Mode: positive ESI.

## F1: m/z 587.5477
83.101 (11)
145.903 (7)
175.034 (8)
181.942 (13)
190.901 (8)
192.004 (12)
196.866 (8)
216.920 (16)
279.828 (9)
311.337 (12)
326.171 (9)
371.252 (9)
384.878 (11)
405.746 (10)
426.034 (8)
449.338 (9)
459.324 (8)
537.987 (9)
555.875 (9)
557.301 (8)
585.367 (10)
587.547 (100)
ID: Tentative composition C36H72N2NaO2+. Another ion of the same compound would help confirm this. tR 10.6 min.

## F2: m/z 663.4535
87.045 (9)
117.088 (20)
154.917 (10)
162.997 (11)
216.122 (9)
265.142 (9)
313.273 (10)
439.204 (29) C26H32O4P+
440.197 (15)
495.265 (100) C30H40O4P+
495.357 (13) C29H52O4P+
496.269 (42)
497.270 (11)
551.326 (89) C34H48O4P+
552.327 (23)
607.389 (44) C38H56O4P+
608.386 (12)
608.430 (18)
609.397 (9)
661.451 (56)
661.953 (23)
663.449 (29) precursor
ID: Tentatively Tris(2,4-di-tert-butylphenyl)phosphate, CC(C)(C)c1ccc(OP(=O)(Oc2ccc(C(C)(C)C)cc2C(C)(C)C)Oc2ccc(C(C)(C)C)cc2C(C)(C)C)c(C(C)(C)C)c1 or a related isomer (C42H63O4P, [M+H]+). Likely class: Organic phosphoric acids and derivatives. Confidence 0.58. tR 10.1 min.
Chance of each structure for C42H63O4P [M+H]+: Tris(2,4-di-tert-butylphenyl)phosphate, CC(C)(C)c1ccc(OP(=O)(Oc2ccc(C(C)(C)C)cc2C(C)(C)C)Oc2ccc(C(C)(C)C)cc2C(C)(C)C)c(C(C)(C)C)c1, p=43% | something else, p=57%

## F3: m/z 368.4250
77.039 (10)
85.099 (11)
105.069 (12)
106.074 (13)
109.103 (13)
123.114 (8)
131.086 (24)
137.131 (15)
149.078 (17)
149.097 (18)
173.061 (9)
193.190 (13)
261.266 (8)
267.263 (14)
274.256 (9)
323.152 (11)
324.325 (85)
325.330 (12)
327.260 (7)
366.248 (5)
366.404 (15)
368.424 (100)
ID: Tentative composition C25H54N+. A better scan would help confirm this. Some main peaks are unassigned, so the spectrum may be mixed. tR 9.5 min.

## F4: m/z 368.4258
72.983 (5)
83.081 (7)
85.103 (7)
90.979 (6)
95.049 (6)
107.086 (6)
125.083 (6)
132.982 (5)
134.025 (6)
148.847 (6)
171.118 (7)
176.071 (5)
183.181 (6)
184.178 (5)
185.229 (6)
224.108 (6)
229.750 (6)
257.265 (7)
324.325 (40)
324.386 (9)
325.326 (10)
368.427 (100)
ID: Tentative composition C25H54N+. A better scan would help confirm this. tR 10.6 min.

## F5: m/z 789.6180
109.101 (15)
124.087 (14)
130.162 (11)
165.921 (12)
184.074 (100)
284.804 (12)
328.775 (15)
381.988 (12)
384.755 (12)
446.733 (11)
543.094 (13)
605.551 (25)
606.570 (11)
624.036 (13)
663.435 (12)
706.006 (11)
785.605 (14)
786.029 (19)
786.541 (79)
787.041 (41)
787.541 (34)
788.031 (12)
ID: No confident formula. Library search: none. tR 10.1 min.

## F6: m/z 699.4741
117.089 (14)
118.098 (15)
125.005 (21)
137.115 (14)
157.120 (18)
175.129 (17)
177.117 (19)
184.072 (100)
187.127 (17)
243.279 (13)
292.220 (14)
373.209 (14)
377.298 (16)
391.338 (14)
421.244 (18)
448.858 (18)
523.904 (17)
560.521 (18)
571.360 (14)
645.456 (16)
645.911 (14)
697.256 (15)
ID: No confident formula. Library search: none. tR 9.2 min.

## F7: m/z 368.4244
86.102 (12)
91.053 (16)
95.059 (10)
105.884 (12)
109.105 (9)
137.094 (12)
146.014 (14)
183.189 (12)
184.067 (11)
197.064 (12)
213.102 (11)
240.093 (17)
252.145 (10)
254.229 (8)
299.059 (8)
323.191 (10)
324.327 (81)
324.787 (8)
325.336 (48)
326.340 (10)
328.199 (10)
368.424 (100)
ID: Tentative composition C25H54N+. Some main peaks are unassigned, so the spectrum may be mixed. tR 9.0 min.

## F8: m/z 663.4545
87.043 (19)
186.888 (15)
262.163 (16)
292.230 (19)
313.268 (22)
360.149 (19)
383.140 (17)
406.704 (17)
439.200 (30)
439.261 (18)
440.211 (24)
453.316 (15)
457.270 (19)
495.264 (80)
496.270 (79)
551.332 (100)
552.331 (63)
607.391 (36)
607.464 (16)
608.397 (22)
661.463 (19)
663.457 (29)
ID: The ion is C42H64O4P+. tR 9.6 min.

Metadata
Species: Mus musculus
Acquired on: maXis
Health: healthy
Genotype: specific pathogen free
Sex: female
Method: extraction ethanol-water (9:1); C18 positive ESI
Extract: ethanol-water (9:1)
Data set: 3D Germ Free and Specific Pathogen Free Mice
Tags: mouse
